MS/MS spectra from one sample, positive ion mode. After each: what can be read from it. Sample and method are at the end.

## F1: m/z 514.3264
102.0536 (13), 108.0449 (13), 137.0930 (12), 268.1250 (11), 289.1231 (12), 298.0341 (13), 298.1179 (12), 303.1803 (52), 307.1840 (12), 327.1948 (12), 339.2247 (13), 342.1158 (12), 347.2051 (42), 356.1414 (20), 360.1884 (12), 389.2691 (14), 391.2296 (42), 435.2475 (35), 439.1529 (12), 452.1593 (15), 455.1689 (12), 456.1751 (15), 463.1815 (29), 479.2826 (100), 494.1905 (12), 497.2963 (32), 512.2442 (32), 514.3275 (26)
Mass differences fit NH3 to 497.2963, H2O + NH3 to 479.2826. Small ions: 102.0536 C4H8NO2+. Formula candidates: C29H44N3O5+ (score 0.20, explains 69%). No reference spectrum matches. Retention 12.4 min.

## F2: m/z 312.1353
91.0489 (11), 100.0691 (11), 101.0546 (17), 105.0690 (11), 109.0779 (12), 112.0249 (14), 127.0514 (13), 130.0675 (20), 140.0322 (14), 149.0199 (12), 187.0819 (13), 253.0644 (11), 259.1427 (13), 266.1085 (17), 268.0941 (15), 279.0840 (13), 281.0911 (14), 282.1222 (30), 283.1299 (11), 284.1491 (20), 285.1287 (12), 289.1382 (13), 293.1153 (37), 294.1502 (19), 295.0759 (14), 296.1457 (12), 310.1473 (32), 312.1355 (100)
Mass differences fit CH2O to 282.1222, CH5N to 281.0911. No confident formula. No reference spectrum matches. Retention 12.4 min.

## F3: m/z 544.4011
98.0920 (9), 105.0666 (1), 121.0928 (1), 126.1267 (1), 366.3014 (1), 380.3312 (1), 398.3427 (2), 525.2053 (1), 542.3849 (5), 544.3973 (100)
Mass differences fit C6H10O4 to 398.3427. Small ions: 126.1267 C8H16N+. No confident formula. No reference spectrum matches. Retention 12.4 min.

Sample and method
Species: Bacteria (unidentified marine isolate)
MS platform: micrOTOF-Q II
Insecticidal activity class: C
Medium: A1 liquid medium
Material: bacterial culture extract
Method: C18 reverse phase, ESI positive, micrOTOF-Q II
Extract: ethyl acetate
Dataset: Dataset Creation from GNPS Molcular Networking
